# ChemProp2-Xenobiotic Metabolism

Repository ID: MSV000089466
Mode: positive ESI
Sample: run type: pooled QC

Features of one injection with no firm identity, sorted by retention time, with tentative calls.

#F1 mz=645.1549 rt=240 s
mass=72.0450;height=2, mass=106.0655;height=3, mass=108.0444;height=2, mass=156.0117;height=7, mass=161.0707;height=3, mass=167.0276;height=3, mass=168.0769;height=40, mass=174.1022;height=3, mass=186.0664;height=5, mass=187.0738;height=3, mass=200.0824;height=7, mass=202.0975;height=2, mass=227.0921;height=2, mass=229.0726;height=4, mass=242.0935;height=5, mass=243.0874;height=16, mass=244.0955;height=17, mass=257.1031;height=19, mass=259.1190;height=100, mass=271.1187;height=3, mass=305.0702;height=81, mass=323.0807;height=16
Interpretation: Best ion formula, uncertain: C26H29N8O8S2+.
Assigned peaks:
156.0117 = C6H6NO2S+
168.0769 = C7H10N3O2+
242.0935 = C13H12N3O2+

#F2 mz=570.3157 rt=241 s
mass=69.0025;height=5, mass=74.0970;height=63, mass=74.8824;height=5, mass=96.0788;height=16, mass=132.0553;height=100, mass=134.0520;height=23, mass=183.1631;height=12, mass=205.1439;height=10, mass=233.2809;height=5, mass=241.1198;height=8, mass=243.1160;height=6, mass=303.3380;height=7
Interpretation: By mass alone: 74.0970 C4H12N+. Ranked ion formulas (unconfirmed): C27H50NNaO8P+ (score 0.10, explains 58%).

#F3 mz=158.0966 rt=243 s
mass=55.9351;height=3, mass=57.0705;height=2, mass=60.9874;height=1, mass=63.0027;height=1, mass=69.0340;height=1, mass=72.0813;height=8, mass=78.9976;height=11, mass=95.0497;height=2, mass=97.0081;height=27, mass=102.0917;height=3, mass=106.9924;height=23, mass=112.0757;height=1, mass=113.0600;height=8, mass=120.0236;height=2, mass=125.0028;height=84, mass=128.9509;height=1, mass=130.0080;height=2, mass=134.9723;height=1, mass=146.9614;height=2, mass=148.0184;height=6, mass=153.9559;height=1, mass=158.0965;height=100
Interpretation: Best ion formula, uncertain: C11H12N+. May be an in-source fragment. Some main peaks are unassigned, so the spectrum may be mixed.

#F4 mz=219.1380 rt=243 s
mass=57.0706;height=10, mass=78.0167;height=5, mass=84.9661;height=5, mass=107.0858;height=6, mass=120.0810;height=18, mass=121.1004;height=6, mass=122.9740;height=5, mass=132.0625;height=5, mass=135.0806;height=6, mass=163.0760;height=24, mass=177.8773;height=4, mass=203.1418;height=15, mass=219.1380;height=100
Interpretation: Mass differences fit C4H8 to 163.0760. By mass alone: 135.0806 C9H11O+, 107.0858 C8H11+.

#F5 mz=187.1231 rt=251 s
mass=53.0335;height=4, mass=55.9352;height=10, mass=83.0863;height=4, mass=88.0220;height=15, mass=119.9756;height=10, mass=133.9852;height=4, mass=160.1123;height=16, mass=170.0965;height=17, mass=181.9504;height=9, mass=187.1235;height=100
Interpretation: Best ion formula, uncertain: C12H15N2+.

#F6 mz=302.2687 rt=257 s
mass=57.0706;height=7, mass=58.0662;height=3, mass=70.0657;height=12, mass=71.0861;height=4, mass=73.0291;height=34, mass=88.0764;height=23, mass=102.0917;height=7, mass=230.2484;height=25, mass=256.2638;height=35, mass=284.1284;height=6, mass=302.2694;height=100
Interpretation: C17H36NO3+; most likely C17H35NO3 as [M+H]+. No structure assigned.
Assigned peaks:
57.0706 = C4H9+
58.0662 = C3H8N+
70.0657 = C4H8N+
71.0861 = C5H11+
73.0291 = C3H5O2+
88.0764 = C4H10NO+
102.0917 = C5H12NO+
230.2484 = C14H32NO+ (C3H4O2 lost)
256.2638 = C16H34NO+ (CH2O2 lost)
302.2694 = C17H36NO3+ (precursor)

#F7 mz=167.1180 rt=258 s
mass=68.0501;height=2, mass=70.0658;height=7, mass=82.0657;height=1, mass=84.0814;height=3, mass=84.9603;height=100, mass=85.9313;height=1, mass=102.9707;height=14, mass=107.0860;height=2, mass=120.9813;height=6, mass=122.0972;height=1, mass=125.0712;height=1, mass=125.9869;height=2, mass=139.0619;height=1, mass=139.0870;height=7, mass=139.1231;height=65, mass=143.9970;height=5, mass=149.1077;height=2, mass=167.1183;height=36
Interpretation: Best ion formula, uncertain: C9H15N2O+. Some main peaks are unassigned, so the spectrum may be mixed.

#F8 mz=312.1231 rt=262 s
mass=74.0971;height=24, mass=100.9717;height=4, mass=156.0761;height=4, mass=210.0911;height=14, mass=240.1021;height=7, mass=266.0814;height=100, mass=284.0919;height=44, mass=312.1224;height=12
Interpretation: C18H18NO4+; most likely C18H17NO4 as [M+H]+. No structure assigned. This scan alone may not settle the call.
Assigned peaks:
210.0911 = C14H12NO+
240.1021 = C15H14NO2+ (C3H4O2 lost)
266.0814 = C16H12NO3+ (C2H6O lost)
284.0919 = C16H14NO4+ (C2H4 lost)
312.1224 = C18H18NO4+ (precursor)

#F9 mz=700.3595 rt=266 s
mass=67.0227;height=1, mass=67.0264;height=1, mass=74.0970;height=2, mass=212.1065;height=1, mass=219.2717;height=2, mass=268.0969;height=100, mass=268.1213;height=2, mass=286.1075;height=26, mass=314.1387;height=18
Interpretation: Ranked ion formulas (unconfirmed): C40H50N3O8+ (score 0.11, explains 82%).

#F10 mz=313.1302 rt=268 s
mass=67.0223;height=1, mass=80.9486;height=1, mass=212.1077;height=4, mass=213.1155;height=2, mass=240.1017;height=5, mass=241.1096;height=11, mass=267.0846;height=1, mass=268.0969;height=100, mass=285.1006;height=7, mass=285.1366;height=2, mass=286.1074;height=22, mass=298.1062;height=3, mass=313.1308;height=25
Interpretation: Ranked ion formulas (unconfirmed): C16H17N4O3+ (score 0.36, explains 78%).

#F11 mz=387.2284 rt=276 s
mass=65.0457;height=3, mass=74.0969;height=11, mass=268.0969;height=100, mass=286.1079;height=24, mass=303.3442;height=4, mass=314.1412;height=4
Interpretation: Best ion formula, uncertain: C22H31N2O4+. Some main peaks are unassigned, so the spectrum may be mixed.

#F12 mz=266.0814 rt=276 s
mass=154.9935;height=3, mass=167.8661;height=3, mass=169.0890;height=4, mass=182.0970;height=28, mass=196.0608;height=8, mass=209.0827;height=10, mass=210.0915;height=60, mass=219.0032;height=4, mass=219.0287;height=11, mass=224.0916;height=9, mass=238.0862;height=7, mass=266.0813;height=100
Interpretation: Mass differences fit CO to 238.0862. Ranked ion formulas (unconfirmed): C16H12NO3+ (score 0.93, explains 50%). If right, neutral C16H11NO3, [M+H]+. Under C16H12NO3+: fragment formulas: 238.0862 C15H12NO2+, 210.0915 C14H12NO+, 182.0970 C13H12N+.

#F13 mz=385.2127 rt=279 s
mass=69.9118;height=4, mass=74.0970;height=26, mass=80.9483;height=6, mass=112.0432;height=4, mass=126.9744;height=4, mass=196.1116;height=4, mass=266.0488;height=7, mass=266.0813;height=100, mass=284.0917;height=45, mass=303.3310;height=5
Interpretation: By mass alone: 74.0970 C4H12N+. Ranked ion formulas (unconfirmed): C22H29N2O4+ (score 0.21, explains 32%).

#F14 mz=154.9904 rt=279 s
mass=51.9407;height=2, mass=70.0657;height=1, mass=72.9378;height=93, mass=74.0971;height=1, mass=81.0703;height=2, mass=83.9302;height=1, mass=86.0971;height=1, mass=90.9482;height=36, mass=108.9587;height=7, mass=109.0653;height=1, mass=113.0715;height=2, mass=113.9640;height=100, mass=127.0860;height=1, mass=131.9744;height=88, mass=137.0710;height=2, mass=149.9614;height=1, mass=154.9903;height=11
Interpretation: Likely inorganic or metal-containing ion.

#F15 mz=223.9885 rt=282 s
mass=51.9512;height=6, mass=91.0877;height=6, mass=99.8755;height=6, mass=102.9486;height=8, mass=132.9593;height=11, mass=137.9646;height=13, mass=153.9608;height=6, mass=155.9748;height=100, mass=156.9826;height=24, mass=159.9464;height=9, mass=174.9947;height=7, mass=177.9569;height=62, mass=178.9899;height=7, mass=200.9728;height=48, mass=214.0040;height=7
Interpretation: Likely inorganic or metal-containing ion.

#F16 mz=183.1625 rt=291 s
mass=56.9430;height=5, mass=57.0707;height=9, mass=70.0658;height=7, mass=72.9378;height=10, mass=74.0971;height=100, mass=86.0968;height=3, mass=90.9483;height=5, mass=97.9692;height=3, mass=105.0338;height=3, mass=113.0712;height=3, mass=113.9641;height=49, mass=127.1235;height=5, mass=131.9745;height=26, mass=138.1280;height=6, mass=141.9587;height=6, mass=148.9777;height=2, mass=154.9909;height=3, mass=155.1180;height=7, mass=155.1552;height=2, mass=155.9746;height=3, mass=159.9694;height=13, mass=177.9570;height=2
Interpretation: By mass alone: 138.1280 C9H16N+, 127.1235 C7H15N2+.

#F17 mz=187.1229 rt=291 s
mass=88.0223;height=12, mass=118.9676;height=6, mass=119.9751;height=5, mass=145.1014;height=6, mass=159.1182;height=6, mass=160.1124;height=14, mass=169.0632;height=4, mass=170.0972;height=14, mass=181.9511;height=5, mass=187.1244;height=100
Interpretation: The ion is C12H15N2+. This scan alone may not settle the call.

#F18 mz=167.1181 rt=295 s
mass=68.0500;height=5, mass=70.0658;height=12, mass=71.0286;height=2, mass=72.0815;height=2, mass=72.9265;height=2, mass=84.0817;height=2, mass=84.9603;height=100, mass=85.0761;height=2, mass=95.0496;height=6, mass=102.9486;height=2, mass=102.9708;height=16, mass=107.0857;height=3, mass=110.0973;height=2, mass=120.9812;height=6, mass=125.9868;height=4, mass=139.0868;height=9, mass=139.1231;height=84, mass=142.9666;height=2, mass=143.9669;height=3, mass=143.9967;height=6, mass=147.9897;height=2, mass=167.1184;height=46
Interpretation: Best ion formula, uncertain: C9H15N2O+.

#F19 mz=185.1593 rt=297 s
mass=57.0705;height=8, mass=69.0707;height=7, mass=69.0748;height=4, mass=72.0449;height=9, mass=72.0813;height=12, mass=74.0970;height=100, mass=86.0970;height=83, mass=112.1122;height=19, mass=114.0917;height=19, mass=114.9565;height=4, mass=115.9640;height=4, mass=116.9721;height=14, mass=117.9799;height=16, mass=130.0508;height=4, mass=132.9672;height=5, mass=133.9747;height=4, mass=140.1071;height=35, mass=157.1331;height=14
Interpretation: Unknown.

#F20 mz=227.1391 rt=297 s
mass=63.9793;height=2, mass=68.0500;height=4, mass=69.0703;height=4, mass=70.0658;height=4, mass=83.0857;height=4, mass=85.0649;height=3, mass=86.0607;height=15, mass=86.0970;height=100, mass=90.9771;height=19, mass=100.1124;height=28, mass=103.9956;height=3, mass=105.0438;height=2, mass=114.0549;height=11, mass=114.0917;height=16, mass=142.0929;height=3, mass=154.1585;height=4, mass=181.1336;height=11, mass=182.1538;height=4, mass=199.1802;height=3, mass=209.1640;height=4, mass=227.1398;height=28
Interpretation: C11H19N2O3+; most likely C11H18N2O3 as [M+H]+. No structure assigned. Class: Carboxylic acids and derivatives.
Assigned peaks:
68.0500 = C4H6N+
69.0703 = C5H9+
86.0607 = C4H8NO+
86.0970 = C5H12N+
100.1124 = C6H14N+
114.0549 = C5H8NO2+
114.0917 = C6H12NO+
181.1336 = C10H17N2O+ (CH2O2 lost)
227.1398 = C11H19N2O3+ (precursor)
Ranked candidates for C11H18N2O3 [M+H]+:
cyclo(L-Leu-L-4-Hyp), CC(C)CC1NC(=O)C2CC(O)CN2C1=O: 15%
CC(C)CC1NC(=O)C2C(O)CCN2C1=O: 11%
CCC(C)C1NC(=O)C2CC(O)CN2C1=O: 6%
CCC(C)C1NC(=O)C2C(O)CCN2C1=O: 4%
CC(C)CC1N=C(O)C2CCC(O)N2C1=O: 3%
other: 61%

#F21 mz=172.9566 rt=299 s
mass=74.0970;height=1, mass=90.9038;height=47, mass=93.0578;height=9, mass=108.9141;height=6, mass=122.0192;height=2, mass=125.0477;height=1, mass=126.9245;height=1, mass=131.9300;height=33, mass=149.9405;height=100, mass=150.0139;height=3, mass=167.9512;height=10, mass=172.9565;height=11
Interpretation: Likely inorganic or metal-containing ion.

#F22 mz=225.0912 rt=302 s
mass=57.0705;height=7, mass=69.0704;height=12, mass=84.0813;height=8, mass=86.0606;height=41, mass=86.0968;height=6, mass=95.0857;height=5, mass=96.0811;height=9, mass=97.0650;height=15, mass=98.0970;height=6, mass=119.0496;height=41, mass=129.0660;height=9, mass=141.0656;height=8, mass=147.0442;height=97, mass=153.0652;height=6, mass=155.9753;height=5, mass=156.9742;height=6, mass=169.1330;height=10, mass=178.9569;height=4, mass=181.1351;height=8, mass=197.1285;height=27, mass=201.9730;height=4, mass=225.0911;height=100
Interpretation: [M+H]+ of C15H12O2; probably 4-Hydroxychalcone, O=C(C=Cc1ccc(O)cc1)c1ccccc1 or a near isomer.
Assigned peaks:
119.0496 = C8H7O+
147.0442 = C9H7O2+ (C6H6 lost)
225.0911 = C15H13O2+ (precursor)
Ranked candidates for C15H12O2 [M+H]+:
4-Hydroxychalcone, O=C(C=Cc1ccc(O)cc1)c1ccccc1: 24%
other: 76%
